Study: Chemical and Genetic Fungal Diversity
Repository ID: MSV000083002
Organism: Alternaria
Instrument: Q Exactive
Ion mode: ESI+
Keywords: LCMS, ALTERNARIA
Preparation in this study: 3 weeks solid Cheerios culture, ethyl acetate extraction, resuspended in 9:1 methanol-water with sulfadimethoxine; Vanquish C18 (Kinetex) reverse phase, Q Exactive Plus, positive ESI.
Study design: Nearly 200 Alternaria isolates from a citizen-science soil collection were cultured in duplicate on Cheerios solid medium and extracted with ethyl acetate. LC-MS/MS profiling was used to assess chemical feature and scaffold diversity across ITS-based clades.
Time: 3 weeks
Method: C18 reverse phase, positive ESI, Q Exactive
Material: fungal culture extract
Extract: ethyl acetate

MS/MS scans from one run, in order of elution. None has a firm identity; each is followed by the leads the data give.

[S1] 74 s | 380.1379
59.061	32	C2H7N2+
60.056	89
81.070	28	C6H9+
91.054	311	C7H7+ benzyl/tropylium
121.101	36
132.081	649	C9H10N+
133.065	22
133.084	26
177.054	41
187.147	22
323.117	271	C22H15N2O+ (C2H3NO lost)
324.119	23
343.226	22
380.139	999	C24H18N3O2+ (precursor)
Which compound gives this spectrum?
[M+H]+ of C24H17N3O2, probably Benzomalvin B, CN1C(=O)c2ccccc2-n2c(nc3ccccc3c2=O)C1=Cc1ccccc1. Likely class: Pyrimidodiazepines. (p = 0.71).
Chance of each structure for C24H17N3O2 [M+H]+: 0.71 Benzomalvin B, CN1C(=O)c2ccccc2-n2c(nc3ccccc3c2=O)C1=Cc1ccccc1; 0.29 other

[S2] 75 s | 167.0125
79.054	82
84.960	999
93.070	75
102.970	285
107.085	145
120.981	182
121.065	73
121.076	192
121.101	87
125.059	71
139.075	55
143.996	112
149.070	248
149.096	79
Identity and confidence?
Reads as inorganic or metal-containing ion. This scan alone may not settle the call. (p = 0.78)

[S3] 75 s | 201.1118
79.054	432	C6H7+ (C4H10O4 lost)
93.070	436	C7H9+ (C3H8O4 lost)
97.065	343	C6H9O+ (C4H8O3 lost)
101.060	362	C5H9O2+ (C5H8O2 lost)
113.059	380	C6H9O2+ (C4H8O2 lost)
119.085	319	C9H11+ (CH6O4 lost)
121.065	273	C8H9O+ (C2H8O3 lost)
131.974	386
137.096	363	C9H13O+ (CH2O2 + H2O lost)
139.075	299	C8H11O2+ (C2H6O2 lost)
165.091	999	C10H13O2+ (2 H2O lost)
177.980	306
183.102	545
201.111	480	C10H17O4+ (precursor)
What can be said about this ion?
Likely formula C10H16O4 ([M+H]+, ion C10H17O4+). (p = 0.83)

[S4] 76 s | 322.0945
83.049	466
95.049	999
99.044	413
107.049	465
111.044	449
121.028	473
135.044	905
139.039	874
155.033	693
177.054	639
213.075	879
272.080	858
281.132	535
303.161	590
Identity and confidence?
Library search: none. Candidate ion formulas, none certain: C12H20NO7S+ 0.79. Under C12H20NO7S+: assigned ions: 272.080 C8H18NO7S+, 213.075 C10H13O5+, 177.054 C10H9O3+, 155.033 C7H7O4+, 139.039 C7H7O3+, 135.044 C8H7O2+, 121.028 C7H5O2+, 111.044 C6H7O2+, 107.049 C7H7O+, 99.044 C5H7O2+, 95.049 C6H7O+, 83.049 C5H7O+.

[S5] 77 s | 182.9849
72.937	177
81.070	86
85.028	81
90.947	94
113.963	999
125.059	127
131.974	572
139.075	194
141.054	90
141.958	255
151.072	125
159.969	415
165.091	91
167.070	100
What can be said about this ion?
Likely iron adduct ion: FeC5H7N2O2+. This scan alone may not settle the call. (p = 0.92)

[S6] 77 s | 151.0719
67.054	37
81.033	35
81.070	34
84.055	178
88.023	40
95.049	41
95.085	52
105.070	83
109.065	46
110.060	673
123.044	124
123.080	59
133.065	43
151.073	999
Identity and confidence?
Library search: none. No confident formula. Small ions: 110.060 C6H8NO+, 109.065 C7H9O+, 95.085 C7H11+, 95.049 C6H7O+, 84.055 C3H6N3+, 81.070 C6H9+, 81.033 C5H5O+, 67.054 C5H7+.

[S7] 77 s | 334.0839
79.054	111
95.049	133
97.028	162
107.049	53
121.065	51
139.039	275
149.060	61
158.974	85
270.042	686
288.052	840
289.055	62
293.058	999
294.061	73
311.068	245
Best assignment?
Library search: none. No confident formula. Small ions: 139.039 C7H7O3+, 121.065 C8H9O+, 107.049 C7H7O+, 97.028 C5H5O2+, 95.049 C6H7O+, 79.054 C6H7+.

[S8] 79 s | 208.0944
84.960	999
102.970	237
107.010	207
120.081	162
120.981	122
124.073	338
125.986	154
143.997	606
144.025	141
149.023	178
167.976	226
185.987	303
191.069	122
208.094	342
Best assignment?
Ion formula probably C9H15NNaO3+. This spectrum alone may not be enough to confirm it. Some main peaks are unassigned, so the spectrum may be mixed.

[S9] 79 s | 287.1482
69.033	67	C4H5O+
95.049	25
113.059	999	C6H9O2+ (C8H14O4 lost)
114.063	27
133.101	29
139.022	31
139.038	34
165.054	214
167.016	38
185.027	23
195.065	22
231.102	37
232.109	31
233.116	28
Which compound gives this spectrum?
Tentatively C=C(C)C(=O)OCCOCCOCCOC(=O)C(=C)C (C14H22O6, [M+H]+). Likely class: Carboxylic acids and derivatives. (p = 0.67).
Chance of each structure for C14H22O6 [M+H]+: 0.67 C=C(C)C(=O)OCCOCCOCCOC(=O)C(=C)C; 0.33 other

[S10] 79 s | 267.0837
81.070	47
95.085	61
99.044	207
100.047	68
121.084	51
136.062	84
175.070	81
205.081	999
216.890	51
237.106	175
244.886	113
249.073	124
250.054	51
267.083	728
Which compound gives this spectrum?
Likely formula C11H16O6 ([M+Na]+, ion C11H16NaO6+). Some main peaks are unassigned, so the spectrum may be mixed.

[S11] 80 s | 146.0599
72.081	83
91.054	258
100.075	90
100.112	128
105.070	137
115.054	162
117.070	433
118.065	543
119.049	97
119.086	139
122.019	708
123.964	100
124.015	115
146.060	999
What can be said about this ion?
Ion formula probably C9H8NO+.

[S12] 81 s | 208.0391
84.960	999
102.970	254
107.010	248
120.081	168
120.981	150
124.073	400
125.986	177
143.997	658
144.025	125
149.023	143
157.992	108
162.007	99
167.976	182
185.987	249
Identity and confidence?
Reads as inorganic or metal-containing ion. This scan alone may not settle the call. (p = 0.78)

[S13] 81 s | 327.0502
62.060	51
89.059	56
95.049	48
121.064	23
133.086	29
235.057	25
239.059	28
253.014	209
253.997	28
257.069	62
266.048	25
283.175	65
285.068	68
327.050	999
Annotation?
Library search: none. No confident formula. Small ions: 133.086 C6H13O3+, 121.064 C8H9O+, 95.049 C6H7O+, 89.059 C4H9O2+, 62.060 C2H8NO+.

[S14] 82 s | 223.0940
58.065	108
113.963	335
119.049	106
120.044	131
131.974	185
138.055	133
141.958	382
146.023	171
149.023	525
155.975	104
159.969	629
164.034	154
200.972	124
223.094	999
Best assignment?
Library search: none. No confident formula. Small ions: 58.065 C3H8N+.

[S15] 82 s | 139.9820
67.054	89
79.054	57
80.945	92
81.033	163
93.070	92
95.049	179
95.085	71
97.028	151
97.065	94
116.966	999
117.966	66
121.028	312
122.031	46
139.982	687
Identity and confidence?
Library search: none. No confident formula.

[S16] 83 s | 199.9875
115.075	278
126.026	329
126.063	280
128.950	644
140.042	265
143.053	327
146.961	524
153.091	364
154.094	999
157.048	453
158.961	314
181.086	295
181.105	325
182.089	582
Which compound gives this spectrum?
Likely iron adduct ion: FeC5H8N2O3+. This scan alone may not settle the call. (p = 0.92)

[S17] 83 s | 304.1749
69.033	32
95.049	26
113.059	999	C6H9O2+ (C8H17NO4 lost)
114.063	35
139.039	25
172.039	21
181.049	31
248.104	34
287.164	35
What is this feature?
Likely formula C14H22O6 ([M+NH4]+, ion C14H26NO6+). Likely class: Carboxylic acids and derivatives. (p = 0.90).
Chance of each structure for C14H22O6 [M+NH4]+: 0.61 C=C(C)C(=O)OCCOCCOCCOC(=O)C(=C)C; 0.39 other

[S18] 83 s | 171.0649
72.044	249
79.054	129	C6H7+ (C2H4O4 lost)
81.070	146	C6H9+ (C2H2O4 lost)
89.071	441
107.950	111
125.023	927	C6H5O3+ (C2H6O lost)
125.059	111	C7H9O2+ (CH2O2 lost)
125.961	185
130.966	309
135.044	334	C8H7O2+ (2 H2O lost)
148.018	156
148.977	999
153.054	779	C8H9O3+ (H2O lost)
171.065	511	C8H11O4+ (precursor)
What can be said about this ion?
Likely formula C8H10O4 ([M+H]+, ion C8H11O4+). (p = 0.93)

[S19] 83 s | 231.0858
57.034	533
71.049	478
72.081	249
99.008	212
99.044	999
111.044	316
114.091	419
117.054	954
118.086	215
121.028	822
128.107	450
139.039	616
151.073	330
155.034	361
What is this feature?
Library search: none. No confident formula. Mass differences fit C5H8O4 to 99.044. Small ions: 155.034 C7H7O4+, 139.039 C7H7O3+, 117.054 C5H9O3+, 111.044 C6H7O2+, 99.044 C5H7O2+, 99.008 C4H3O3+, 72.081 C4H10N+, 71.049 C4H7O+, 57.034 C3H5O+.

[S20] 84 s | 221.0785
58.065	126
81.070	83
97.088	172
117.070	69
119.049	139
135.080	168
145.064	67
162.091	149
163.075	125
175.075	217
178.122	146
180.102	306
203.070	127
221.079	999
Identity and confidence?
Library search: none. No confident formula. Small ions: 135.080 C9H11O+, 81.070 C6H9+, 58.065 C3H8N+.

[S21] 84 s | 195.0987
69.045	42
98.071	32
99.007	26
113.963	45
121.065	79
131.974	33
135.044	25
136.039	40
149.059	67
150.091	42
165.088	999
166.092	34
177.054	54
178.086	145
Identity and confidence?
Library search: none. No confident formula. Mass differences fit CH2O to 165.088. Small ions: 121.065 C8H9O+.

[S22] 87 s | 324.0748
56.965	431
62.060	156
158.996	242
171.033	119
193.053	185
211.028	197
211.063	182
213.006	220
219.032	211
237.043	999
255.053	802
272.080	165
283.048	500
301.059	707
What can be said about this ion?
Reads as metal adduct ion. (p = 0.71)

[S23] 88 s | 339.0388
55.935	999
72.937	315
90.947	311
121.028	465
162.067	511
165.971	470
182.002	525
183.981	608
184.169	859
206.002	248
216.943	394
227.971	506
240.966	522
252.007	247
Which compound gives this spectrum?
Likely iron adduct ion: FeC13H17NO6+. (p = 0.80)

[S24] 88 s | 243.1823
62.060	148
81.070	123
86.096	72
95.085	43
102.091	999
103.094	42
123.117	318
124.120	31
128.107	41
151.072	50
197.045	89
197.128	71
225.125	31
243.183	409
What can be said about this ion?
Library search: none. No confident formula. Small ions: 123.117 C9H15+, 102.091 C5H12NO+, 86.096 C5H12N+, 81.070 C6H9+, 62.060 C2H8NO+.

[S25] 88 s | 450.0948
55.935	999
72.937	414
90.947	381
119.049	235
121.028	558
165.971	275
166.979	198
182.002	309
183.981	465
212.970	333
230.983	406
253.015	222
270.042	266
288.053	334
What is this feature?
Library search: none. No confident formula.

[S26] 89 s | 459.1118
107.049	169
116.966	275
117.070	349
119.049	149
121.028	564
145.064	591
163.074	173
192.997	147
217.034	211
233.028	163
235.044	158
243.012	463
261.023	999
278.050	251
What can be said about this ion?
Likely calcium adduct ion: CaC14H26N3O10Na+. (p = 0.61)

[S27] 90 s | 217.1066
79.054	116	C6H7+ (C4H10O5 lost)
81.033	139	C5H5O+ (C5H12O4 lost)
85.065	408	C5H9O+ (C5H8O4 lost)
93.070	111	C7H9+ (C3H8O5 lost)
95.049	165	C6H7O+ (C4H10O4 lost)
111.080	143	C7H11O+ (C3H6O4 lost)
121.065	160	C8H9O+ (C2H8O4 lost)
135.080	164	C9H11O+ (CH6O4 lost)
139.075	123	C8H11O2+ (C2H6O3 lost)
141.054	115	C7H9O3+ (C3H8O2 lost)
144.081	999
163.075	188	C10H11O2+ (3 H2O lost)
176.972	175
181.086	233	C10H13O3+ (2 H2O lost)
What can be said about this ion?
Likely formula C10H16O5 ([M+H]+, ion C10H17O5+). This scan alone may not settle the call. (p = 0.77)

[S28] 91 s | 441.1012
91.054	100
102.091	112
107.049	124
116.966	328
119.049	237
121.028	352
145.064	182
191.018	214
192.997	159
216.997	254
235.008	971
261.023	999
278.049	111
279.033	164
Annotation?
Reads as metal adduct ion. (p = 0.51)

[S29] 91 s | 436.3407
57.070	102	C4H9+
71.085	138	C5H11+
103.061	150
113.133	25
139.073	37
149.023	999	C8H5O3+
167.033	190	C8H7O4+
195.098	27
256.974	26
257.070	27
272.081	30
371.038	25
372.037	84
373.032	121
Annotation?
[M+NH4]+ of C26H42O4; a weak lead is Diisononyl phthalate, CC(C)CCCCCCOC(=O)c1ccccc1C(=O)OCCCCCCC(C)C or something close to it. Likely class: Benzene and substituted derivatives. This scan alone may not settle the call. (p = 0.56).
Chance of each structure for C26H42O4 [M+NH4]+: 0.41 Diisononyl phthalate, CC(C)CCCCCCOC(=O)c1ccccc1C(=O)OCCCCCCC(C)C; 0.05 bis(3,5,5-trimethylhexyl) benzene-1,3-dicarboxylate, CC(CCOC(=O)c1cccc(C(=O)OCCC(C)CC(C)(C)C)c1)CC(C)(C)C; 0.04 bis(7-methyloctyl) benzene-1,4-dicarboxylate, CC(C)CCCCCCOC(=O)c1ccc(C(=O)OCCCCCCC(C)C)cc1; 0.04 bis(2-ethylheptyl) benzene-1,4-dicarboxylate, CCCCCC(CC)COC(=O)c1ccc(C(=O)OCC(CC)CCCCC)cc1; 0.04 Dinonyl phthalate, CCCCCCCCCOC(=O)c1ccccc1C(=O)OCCCCCCCCC; 0.42 other
